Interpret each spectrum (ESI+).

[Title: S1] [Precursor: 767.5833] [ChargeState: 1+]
(81.070, 7) C6H9+
(95.086, 6) C7H11+
(107.086, 5) C8H11+
(109.101, 6) C8H13+
(119.086, 3)
(121.101, 5) C9H13+
(133.101, 3)
(135.117, 8) C10H15+
(147.117, 6) C11H15+
(149.133, 7) C11H17+
(161.133, 7) C12H17+
(163.148, 4) C12H19+
(175.148, 7) C13H19+
(181.122, 3)
(189.164, 4) C14H21+
(195.138, 8) C12H19O2+
(201.164, 4) C15H21+
(203.180, 3)
(215.180, 10) C16H23+
(221.154, 7) C14H21O2+
(229.195, 5) C17H25+
(243.211, 5) C18H27+
(247.170, 7) C16H23O2+
(261.185, 4)
(275.201, 5) C18H27O2+
(321.258, 8) C24H33+
(339.269, 13) C24H35O+
(357.279, 100) C24H37O2+
(358.283, 12)
Assignment: Tentatively CC(CCC(=O)OC1CCC2(C)C(CCC3C2CC(O)C2(C)C(C(C)CCC(=O)O)CCC32)C1)C1CCC2C3CCC4CC(O)CCC4(C)C3CC(O)C12C or a related isomer (C48H78O7, [M+H]+). Class: Steroids and steroid derivatives. Observed at 5.7 min.

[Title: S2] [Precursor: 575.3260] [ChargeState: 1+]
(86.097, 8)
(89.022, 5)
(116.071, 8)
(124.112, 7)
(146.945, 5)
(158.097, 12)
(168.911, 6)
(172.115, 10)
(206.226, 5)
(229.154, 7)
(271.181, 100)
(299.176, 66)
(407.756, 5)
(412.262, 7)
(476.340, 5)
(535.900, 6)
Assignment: Small ions: 158.097 C11H12N+, 124.112 C8H14N+, 116.071 C5H10NO2+, 86.097 C5H12N+. Observed at 5.5 min.

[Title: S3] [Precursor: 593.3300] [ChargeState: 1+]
(60.019, 6)
(84.910, 5)
(180.102, 100) C10H14NO2+
(245.302, 7)
(303.170, 39) C17H23N2O3+
(319.907, 6)
(343.165, 24) C19H23N2O4+
(344.174, 14) C19H24N2O4+•
Assignment: [M+H]+ of C33H44N4O6; best candidate, uncertain: Urobilinogen, CCC1=C(C)C(Cc2[nH]c(Cc3[nH]c(CC4NC(=O)C(C)=C4CC)c(C)c3CCC(=O)O)c(CCC(=O)O)c2C)NC1=O. Observed at 5.5 min.
Structure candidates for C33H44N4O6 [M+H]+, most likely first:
Urobilinogen, CCC1=C(C)C(Cc2[nH]c(Cc3[nH]c(CC4NC(=O)C(C)=C4CC)c(C)c3CCC(=O)O)c(CCC(=O)O)c2C)NC1=O (0.67)
CCC1=C(C)C(Cc2[nH]c(Cc3[nH]c(CC4NC(=O)C(CC)=C4C)c(C)c3CCC(=O)O)c(CCC(=O)O)c2C)NC1=O (0.06)
not listed (0.27)

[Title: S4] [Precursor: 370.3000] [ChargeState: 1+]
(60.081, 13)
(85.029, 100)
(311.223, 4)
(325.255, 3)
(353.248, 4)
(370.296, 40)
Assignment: Small ions: 85.029 C4H5O2+, 60.081 C3H10N+. Observed at 5.5 min.

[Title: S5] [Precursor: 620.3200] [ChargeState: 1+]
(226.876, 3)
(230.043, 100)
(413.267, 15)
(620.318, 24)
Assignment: Formula candidates: C29H51NO11P+ (score 0.36, explains 82%); C34H47NNaO8+ (score 0.18, explains 82%). Observed at 5.6 min.

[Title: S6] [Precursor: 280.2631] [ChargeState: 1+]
(55.055, 8) C4H7+
(56.050, 6) C3H6N+
(57.070, 2) C4H9+
(58.029, 2) C2H4NO+
(67.055, 28) C5H7+
(69.034, 2) C4H5O+
(69.070, 11) C5H9+
(71.086, 2) C5H11+
(79.054, 6) C6H7+
(81.070, 36) C6H9+
(82.065, 3) C5H8N+
(83.049, 2) C5H7O+
(83.086, 8) C6H11+
(86.060, 3) C4H8NO+
(91.054, 6) C7H7+
(93.070, 9) C7H9+
(94.065, 2) C6H8N+
(95.086, 34) C7H11+
(96.081, 2) C6H10N+
(97.101, 6) C7H13+
(98.060, 2) C5H8NO+
(105.070, 5) C8H9+
(107.086, 10) C8H11+
(109.101, 14) C8H13+
(119.085, 2) C9H11+
(121.101, 11) C9H13+
(123.117, 6) C9H15+
(133.101, 5) C10H13+
(135.080, 6) C9H11O+
(135.117, 3) C10H15+
(137.133, 3) C10H17+
(147.117, 2) C11H15+
(250.253, 8) C17H32N+ (loss of CH2O)
(261.222, 2)
(262.253, 5) C18H32N+ (loss of H2O)
(280.263, 100) C18H34NO+ (precursor)
Assignment: A weak lead: SPB 18:2;O2, C18H35NO2, [M+H-H2O]+. Observed at 5.4 min.

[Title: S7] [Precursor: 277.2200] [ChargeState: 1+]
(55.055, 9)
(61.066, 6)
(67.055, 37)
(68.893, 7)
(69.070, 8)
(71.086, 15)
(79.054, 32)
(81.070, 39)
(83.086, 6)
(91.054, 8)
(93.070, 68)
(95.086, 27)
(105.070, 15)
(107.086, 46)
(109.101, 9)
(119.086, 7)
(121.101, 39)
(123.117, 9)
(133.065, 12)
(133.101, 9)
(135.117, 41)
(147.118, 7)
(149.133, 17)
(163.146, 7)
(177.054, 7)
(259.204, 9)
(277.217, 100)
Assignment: Small ions: 71.086 C5H11+, 69.070 C5H9+, 67.055 C5H7+, 55.055 C4H7+. Formula candidates: C15H33O2S+ (score 0.13, explains 97%). Observed at 5.4 min.

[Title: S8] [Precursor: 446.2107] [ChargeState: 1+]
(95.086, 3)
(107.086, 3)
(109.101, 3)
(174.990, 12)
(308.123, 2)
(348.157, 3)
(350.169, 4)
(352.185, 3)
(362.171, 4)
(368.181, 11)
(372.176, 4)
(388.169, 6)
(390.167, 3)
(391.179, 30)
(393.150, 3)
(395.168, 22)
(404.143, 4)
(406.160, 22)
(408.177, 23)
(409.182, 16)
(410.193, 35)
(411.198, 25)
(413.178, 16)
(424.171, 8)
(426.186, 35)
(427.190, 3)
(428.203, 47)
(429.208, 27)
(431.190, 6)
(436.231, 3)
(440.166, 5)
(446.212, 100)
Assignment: Small ions: 109.101 C8H13+, 107.086 C8H11+, 95.086 C7H11+. Observed at 5.6 min.

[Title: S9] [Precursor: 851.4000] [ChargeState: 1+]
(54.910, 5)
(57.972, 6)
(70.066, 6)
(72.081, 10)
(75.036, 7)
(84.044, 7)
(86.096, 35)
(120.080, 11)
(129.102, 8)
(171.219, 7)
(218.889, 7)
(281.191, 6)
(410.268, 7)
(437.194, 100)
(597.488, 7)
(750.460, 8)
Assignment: Small ions: 120.080 C8H10N+, 86.096 C5H12N+, 84.044 C4H6NO+, 72.081 C4H10N+, 70.066 C4H8N+. Observed at 5.5 min.

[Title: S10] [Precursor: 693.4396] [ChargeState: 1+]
(65.009, 3)
(72.081, 3)
(79.942, 3)
(86.097, 4)
(94.132, 3)
(107.004, 3)
(162.967, 4)
(164.082, 3)
(167.017, 3)
(407.791, 4)
(522.645, 3)
(556.417, 4)
(621.418, 80) C30H62NaO11+ (loss of C3H4O2)
(622.426, 6)
(693.441, 100) C33H66NaO13+ (precursor)
Assignment: Likely formula C33H66O13 ([M+Na]+, ion C33H66NaO13+). Another ion of the same compound would help confirm this. Observed at 5.5 min.

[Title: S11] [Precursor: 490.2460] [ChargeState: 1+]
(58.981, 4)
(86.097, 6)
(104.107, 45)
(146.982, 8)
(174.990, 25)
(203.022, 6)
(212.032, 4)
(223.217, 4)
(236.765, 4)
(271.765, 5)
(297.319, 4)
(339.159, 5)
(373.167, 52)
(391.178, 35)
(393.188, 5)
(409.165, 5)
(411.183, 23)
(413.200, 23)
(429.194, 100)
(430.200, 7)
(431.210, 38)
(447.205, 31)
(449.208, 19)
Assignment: Small ions: 104.107 C5H14NO+, 86.097 C5H12N+. Observed at 5.6 min.

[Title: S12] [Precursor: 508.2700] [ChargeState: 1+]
(81.071, 8) C6H9+
(83.086, 5) C6H11+
(95.086, 7) C7H11+
(107.086, 6) C8H11+
(126.022, 52) C2H8NO3S+
(126.839, 6)
(151.076, 100) C9H11O2+
(156.876, 5)
(191.107, 35) C12H15O2+
(201.935, 5)
(205.123, 13) C13H17O2+
(290.146, 5)
(358.206, 11) C18H32NO4S+
(508.273, 7) C27H42NO6S+ (precursor)
Assignment: Tentative composition C27H42NO6S+. This scan alone may not settle the call. Observed at 5.5 min.

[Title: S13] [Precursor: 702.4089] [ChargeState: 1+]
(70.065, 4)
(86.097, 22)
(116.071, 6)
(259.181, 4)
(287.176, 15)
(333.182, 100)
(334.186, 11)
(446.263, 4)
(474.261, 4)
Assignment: Small ions: 116.071 C5H10NO2+, 86.097 C5H12N+. Observed at 5.5 min.

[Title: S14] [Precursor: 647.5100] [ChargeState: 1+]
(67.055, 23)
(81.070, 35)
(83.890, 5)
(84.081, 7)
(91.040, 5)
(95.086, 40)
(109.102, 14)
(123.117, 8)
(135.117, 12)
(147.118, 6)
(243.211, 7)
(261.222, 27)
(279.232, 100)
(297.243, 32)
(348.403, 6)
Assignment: Formula candidates: C36H71O9+ (score 0.81, explains 85%). Top candidate: [M+H]+ of C36H70O9. Assuming C36H71O9+: main product ions: 297.243 C18H33O3+, 279.232 C18H31O2+, 261.222 C18H29O+, 243.211 C18H27+, 147.118 C11H15+, 135.117 C10H15+, 123.117 C9H15+, 109.102 C8H13+, 95.086 C7H11+, 81.070 C6H9+, 67.055 C5H7+. Observed at 5.7 min.

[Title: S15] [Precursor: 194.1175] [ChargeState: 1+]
(58.066, 19) C3H8N+
(95.049, 2)
(107.049, 5) C7H7O+ (loss of C4H9NO)
(135.044, 62) C8H7O2+ (loss of C3H9N)
(147.064, 4)
(148.977, 6)
(167.070, 3)
(194.118, 100) C11H16NO2+ (precursor)
Assignment: [M]+ of C11H16NO2; best candidate, uncertain: (4-carboxyphenyl)methyl-trimethylazanium, C[N+](C)(C)Cc1ccc(C(=O)O)cc1. Observed at 5.5 min.
Structure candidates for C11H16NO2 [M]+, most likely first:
(4-carboxyphenyl)methyl-trimethylazanium, C[N+](C)(C)Cc1ccc(C(=O)O)cc1 (0.57)
(3-carboxyphenyl)methyl-trimethylazanium, C[N+](C)(C)Cc1cccc(C(=O)O)c1 (0.06)
not listed (0.37)

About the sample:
Species: Mus musculus
Acquired on: Q Exactive
Preparation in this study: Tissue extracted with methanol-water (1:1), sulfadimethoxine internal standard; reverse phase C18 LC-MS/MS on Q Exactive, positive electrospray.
Extract: methanol-water (1:1)
Method: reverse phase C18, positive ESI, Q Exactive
Title: ABX 3D Mouse Plates 1-16
Keywords: 3DMouse
Accession: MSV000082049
